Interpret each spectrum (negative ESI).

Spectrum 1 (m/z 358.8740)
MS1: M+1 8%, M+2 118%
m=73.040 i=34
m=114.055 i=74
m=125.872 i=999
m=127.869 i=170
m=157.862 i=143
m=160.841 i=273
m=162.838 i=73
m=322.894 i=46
Likely inorganic or metal-containing ion. Elutes at 198 s. Energy setting: 40.

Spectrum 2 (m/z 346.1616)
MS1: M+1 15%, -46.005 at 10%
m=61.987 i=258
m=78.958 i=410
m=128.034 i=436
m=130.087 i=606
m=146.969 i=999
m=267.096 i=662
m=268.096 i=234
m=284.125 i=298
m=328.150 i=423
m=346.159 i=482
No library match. No confident formula. Losses from the precursor: H2O to 328.150. Elutes at 197 s. Energy setting: 40.

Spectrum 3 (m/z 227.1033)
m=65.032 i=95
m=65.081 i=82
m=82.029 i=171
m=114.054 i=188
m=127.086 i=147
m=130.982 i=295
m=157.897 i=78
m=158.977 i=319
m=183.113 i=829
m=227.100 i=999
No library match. No confident formula. Losses from the precursor: CO2 to 183.113. The spectrum may be mixed. Elutes at 194 s. Energy setting: 40.

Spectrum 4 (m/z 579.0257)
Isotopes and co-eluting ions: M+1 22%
m=78.958 i=999 = O3P-
m=111.019 i=279 = C4H3N2O2-
m=158.924 i=668
m=211.948 i=284
m=303.043 i=178
m=303.130 i=284 = C13H21NO7-•
m=323.026 i=259 = C9H12N2O9P-
m=384.986 i=129
m=402.994 i=493
m=579.021 i=392 = precursor
Likely Uridine 5'-diphosphoglucuronic acid, O=C(O)C1OC(OP(=O)(O)OP(=O)(O)OCC2OC(n3ccc(=O)[nH]c3=O)C(O)C2O)C(O)C(O)C1O or a close isomer (C15H22N2O18P2, [M-H]-). Elutes at 193 s. Energy setting: 40.
Structure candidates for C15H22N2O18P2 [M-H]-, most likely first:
Uridine 5'-diphosphoglucuronic acid, O=C(O)C1OC(OP(=O)(O)OP(=O)(O)OCC2OC(n3ccc(=O)[nH]c3=O)C(O)C2O)C(O)C(O)C1O, p=87%
other, p=13%

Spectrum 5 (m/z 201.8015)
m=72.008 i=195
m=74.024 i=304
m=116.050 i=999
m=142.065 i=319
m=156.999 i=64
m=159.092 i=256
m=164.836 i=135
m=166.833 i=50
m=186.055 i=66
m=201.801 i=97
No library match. No confident formula. Elutes at 192 s. Energy setting: 40.

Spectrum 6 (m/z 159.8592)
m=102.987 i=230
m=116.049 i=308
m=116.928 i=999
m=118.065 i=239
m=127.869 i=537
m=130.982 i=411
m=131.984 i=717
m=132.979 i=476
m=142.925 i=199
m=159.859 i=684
Likely inorganic or metal-containing ion. Elutes at 198 s. Energy setting: 40.

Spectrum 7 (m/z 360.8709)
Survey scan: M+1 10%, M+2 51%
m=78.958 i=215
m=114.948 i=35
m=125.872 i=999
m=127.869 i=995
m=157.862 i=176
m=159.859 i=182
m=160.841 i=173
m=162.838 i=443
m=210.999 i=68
Likely inorganic or metal-containing ion. Elutes at 198 s. Energy setting: 40.

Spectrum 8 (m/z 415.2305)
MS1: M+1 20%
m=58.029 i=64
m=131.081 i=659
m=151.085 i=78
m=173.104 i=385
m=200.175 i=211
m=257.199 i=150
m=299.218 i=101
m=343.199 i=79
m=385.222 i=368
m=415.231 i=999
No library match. No confident formula. Elutes at 187 s. Energy setting: 40.

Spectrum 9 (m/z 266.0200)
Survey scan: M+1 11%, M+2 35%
m=72.008 i=135 = C2H2NO2-
m=125.014 i=53
m=135.030 i=921
m=137.015 i=58 = C8H6Cl-
m=162.054 i=42
m=181.005 i=271 = C9H6ClO2- (CH4NNaO2 lost)
m=198.032 i=999 = C9H9ClNO2- (CHNaO2 lost)
m=199.036 i=84
m=200.029 i=178
m=266.021 i=119 = precursor
[M-H+HCOONa]- of C9H10ClNO2; best candidate, uncertain: 2-Chloro-phenylalanine, NC(Cc1ccccc1Cl)C(=O)O. Class: Carboxylic acids and derivatives. Another ion of the same compound would help confirm this. Elutes at 195 s. Energy setting: 40.

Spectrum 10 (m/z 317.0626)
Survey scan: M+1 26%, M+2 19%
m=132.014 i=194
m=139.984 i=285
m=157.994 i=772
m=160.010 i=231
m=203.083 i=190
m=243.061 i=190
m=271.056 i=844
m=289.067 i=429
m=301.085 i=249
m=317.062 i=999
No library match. Formula candidates: C12H17N2O4S2-, score 0.41. Losses from the precursor: CO to 289.067, CH2O2 to 271.056, C2H2O3 to 243.061. Elutes at 191 s. Energy setting: 40.

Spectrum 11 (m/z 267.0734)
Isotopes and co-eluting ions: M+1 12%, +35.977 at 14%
m=72.008 i=33
m=92.025 i=31
m=135.030 i=999 = C5H3N4O-
m=135.053 i=45
m=136.033 i=44
m=183.004 i=74
m=199.033 i=113
m=200.029 i=280 = C6H6N3O5- (C4H5N lost)
m=267.073 i=582 = precursor
[M-H]- of C10H12N4O5, probably Inosine, O=c1nc[nH]c2c1ncn2C1OC(CO)C(O)C1O. Class: Purine nucleosides. Elutes at 196 s. Energy setting: 40.
Structure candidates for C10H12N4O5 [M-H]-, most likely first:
Inosine, O=c1nc[nH]c2c1ncn2C1OC(CO)C(O)C1O, p=74%
Allopurinol riboside, OCC1OC(n2ncc3c(O)ncnc32)C(O)C1O, p=6%
2-(hydroxymethyl)-5-(7H-purin-6-yloxy)oxolane-3,4-diol, OCC1OC(Oc2ncnc3nc[nH]c23)C(O)C1O, p=4%
2-(hydroxymethyl)-5-(2-hydroxypurin-9-yl)oxolane-3,4-diol, O=c1nc2c(c[nH]1)ncn2C1OC(CO)C(O)C1O, p=3%
other, p=13%

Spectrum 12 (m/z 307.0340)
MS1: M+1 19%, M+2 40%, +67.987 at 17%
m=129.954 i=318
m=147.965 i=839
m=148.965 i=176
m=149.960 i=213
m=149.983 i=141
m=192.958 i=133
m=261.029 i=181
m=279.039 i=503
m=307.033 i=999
Likely inorganic or metal-containing ion. Elutes at 191 s. Energy setting: 40.

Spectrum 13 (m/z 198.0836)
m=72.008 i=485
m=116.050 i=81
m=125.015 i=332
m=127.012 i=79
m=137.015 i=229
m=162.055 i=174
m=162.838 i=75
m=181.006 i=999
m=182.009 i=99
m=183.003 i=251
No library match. No confident formula. The spectrum may be mixed. Elutes at 195 s. Energy setting: 40.

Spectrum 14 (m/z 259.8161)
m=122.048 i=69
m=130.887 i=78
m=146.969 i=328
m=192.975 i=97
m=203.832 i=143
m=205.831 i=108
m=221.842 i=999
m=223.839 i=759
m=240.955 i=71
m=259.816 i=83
Likely inorganic or metal-containing ion. Elutes at 189 s. Energy setting: 40.

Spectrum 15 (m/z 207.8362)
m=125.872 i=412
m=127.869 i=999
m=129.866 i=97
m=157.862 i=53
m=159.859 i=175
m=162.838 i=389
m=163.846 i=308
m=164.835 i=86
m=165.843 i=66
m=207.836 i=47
Likely inorganic or metal-containing ion. Elutes at 188 s. Energy setting: 40.

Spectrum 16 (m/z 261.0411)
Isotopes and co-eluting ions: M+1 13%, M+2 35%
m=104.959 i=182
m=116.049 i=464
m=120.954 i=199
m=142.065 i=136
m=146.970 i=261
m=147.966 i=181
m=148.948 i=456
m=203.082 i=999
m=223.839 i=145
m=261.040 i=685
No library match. No confident formula. Elutes at 192 s. Energy setting: 40.

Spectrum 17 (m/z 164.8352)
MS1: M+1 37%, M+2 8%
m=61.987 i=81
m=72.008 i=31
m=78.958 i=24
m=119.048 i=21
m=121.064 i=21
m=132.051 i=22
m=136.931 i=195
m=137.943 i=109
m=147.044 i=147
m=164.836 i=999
Likely inorganic or metal-containing ion. Elutes at 186 s. Energy setting: 40.

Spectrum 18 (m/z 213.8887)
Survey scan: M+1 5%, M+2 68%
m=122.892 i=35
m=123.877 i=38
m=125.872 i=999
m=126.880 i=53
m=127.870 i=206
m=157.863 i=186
Likely inorganic or metal-containing ion. Elutes at 188 s. Energy setting: 40.

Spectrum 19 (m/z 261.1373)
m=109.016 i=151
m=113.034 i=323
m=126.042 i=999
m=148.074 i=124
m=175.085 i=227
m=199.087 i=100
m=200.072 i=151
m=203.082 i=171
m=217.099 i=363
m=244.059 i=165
Likely inorganic or metal-containing ion. This scan alone may not settle the call. The spectrum may be mixed. Elutes at 198 s. Energy setting: 40.

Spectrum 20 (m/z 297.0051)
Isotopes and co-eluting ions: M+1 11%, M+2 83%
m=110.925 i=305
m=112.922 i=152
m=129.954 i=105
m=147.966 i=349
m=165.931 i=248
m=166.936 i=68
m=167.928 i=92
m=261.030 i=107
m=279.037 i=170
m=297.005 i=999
Likely inorganic or metal-containing ion. Elutes at 192 s. Energy setting: 40.

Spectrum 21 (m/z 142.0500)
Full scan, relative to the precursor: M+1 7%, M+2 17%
m=57.473 i=196
m=67.604 i=228
m=84.045 i=999 = C4H6NO- (C2H2O2 lost)
m=112.040 i=320 = C5H6NO2- (CH2O lost)
Ion C6H8NO3-, likely [M-H]- of C6H9NO3; structure open. Elutes at 197 s. Energy setting: 40.
Structure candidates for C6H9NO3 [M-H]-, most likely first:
Acetyl-homoserine lactone, CC(=O)NC1CCOC1=O, p=23%
N-(2-hydroxyacetyl)-2-methylprop-2-enamide, C=C(C)C(=O)NC(=O)CO, p=5%
N-[(3S)-3-methyl-2-oxooxolan-3-yl]formamide, CC1(NC=O)CCOC1=O, p=3%
other, p=69%

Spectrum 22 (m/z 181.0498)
m=72.992 i=99 = C2HO3-
m=119.050 i=199 = C8H7O- (CH2O3 lost)
m=134.036 i=77
m=135.044 i=429 = C8H7O2- (CH2O2 lost)
m=137.015 i=999
m=139.013 i=210
m=143.865 i=89
m=163.039 i=653 = C9H7O3- (H2O lost)
m=164.043 i=66
m=181.050 i=441 = precursor
Ion formula C9H9O4-; adduct and structure open. Class: Phenylpropanoic acids. The spectrum may be mixed. Elutes at 197 s. Energy setting: 40.

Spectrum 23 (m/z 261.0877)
m=109.016 i=202 = C5H3NO2-•
m=113.035 i=238 = C4H5N2O2-
m=126.043 i=999 = C5H6N2O2-•
m=148.076 i=185 = C9H10NO-
m=175.084 i=182
m=200.072 i=278
m=203.083 i=186
m=217.097 i=311 = C12H13N2O2- (CO2 lost)
m=244.063 i=173
m=261.087 i=401 = precursor
Ion C13H13N2O4-, likely [M-H]- of C13H14N2O4; structure open. Class: Carboxylic acids and derivatives. The spectrum may be mixed. Elutes at 197 s. Energy setting: 40.
Structure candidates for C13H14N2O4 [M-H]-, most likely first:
O=C(O)CC1NC(=O)C(Cc2ccccc2)NC1=O, p=26%
2-(3-amino-2,5-dioxopyrrolidin-1-yl)-3-phenylpropanoic acid, NC1CC(=O)N(C(Cc2ccccc2)C(=O)O)C1=O, p=25%
2-(3-benzyl-2,5-dioxopiperazin-1-yl)acetic acid, O=C(O)CN1CC(=O)NC(Cc2ccccc2)C1=O, p=3%
other, p=46%

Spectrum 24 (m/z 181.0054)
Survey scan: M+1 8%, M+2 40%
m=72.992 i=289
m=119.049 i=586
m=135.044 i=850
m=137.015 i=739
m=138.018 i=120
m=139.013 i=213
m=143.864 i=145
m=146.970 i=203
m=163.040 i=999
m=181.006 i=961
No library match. No confident formula. Losses from the precursor: CO2 to 137.015. Elutes at 198 s. Energy setting: 40.

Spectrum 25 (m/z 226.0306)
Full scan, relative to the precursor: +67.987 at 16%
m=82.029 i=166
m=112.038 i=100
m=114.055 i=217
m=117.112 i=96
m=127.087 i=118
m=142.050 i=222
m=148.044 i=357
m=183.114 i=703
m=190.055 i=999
Ion formula C7H13ClNO3S-; adduct and structure open. Another ion of the same compound would help confirm this. Elutes at 196 s. Energy setting: 40.

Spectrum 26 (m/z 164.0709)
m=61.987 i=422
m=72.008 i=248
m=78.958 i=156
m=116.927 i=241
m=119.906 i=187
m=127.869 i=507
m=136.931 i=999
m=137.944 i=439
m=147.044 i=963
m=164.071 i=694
Ion formula C9H10NO2-; adduct and structure open. This scan alone may not settle the call. The spectrum may be mixed. Elutes at 188 s. Energy setting: 40.

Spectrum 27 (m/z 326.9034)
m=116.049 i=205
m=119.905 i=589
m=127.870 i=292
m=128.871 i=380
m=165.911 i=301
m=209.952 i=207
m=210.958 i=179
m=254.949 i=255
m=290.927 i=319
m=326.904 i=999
Likely inorganic or metal-containing ion. Elutes at 196 s. Energy setting: 40.

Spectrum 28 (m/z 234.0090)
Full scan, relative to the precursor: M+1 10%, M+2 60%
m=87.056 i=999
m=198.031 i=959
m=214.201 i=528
Ion formula C9H10Cl2NO2-; adduct and structure open. Another ion of the same compound would help confirm this. Elutes at 195 s. Energy setting: 40.

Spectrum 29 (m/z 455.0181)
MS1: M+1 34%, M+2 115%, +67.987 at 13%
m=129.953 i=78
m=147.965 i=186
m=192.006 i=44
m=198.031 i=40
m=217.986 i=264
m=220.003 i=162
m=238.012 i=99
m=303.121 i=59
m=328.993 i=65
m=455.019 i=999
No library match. No confident formula. Elutes at 196 s. Energy setting: 40.

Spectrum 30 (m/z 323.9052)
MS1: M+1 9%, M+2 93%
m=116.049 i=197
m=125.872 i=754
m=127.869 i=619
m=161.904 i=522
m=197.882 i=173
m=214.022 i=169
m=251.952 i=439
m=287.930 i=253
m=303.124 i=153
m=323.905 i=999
Likely inorganic or metal-containing ion. Elutes at 195 s. Energy setting: 40.

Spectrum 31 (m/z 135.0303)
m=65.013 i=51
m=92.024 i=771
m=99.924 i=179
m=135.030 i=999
Ion formula C4H7O5-; adduct and structure open. May be an in-source fragment. The spectrum may be mixed. Elutes at 195 s. Energy setting: 40.

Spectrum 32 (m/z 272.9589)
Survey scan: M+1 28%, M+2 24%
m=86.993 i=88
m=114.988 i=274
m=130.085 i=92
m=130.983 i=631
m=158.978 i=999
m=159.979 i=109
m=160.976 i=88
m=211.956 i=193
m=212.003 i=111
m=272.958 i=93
Likely inorganic or metal-containing ion. Elutes at 189 s. Energy setting: 40.

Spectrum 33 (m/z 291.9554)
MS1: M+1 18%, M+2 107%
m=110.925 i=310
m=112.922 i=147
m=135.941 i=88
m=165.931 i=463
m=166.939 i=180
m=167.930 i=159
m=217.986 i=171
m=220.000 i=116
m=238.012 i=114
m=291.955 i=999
Likely inorganic or metal-containing ion. Elutes at 199 s. Energy setting: 40.

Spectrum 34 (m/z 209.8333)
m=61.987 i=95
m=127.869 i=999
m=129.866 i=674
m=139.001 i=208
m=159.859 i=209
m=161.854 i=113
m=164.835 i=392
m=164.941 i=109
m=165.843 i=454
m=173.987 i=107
Likely inorganic or metal-containing ion. Elutes at 185 s. Energy setting: 40.

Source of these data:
Source: Homo sapiens
MS platform: Thermo Orbitrap Exploris 120
Study design: Whole blood metabolomics of patients with maple syrup urine disease (BCKDHA mutation), patients after liver transplantation, and healthy controls. The design compares disease and post-transplant groups with healthy controls in positive and negative ion modes.
Method: negative ion mode, C18
Material: whole blood
Sample: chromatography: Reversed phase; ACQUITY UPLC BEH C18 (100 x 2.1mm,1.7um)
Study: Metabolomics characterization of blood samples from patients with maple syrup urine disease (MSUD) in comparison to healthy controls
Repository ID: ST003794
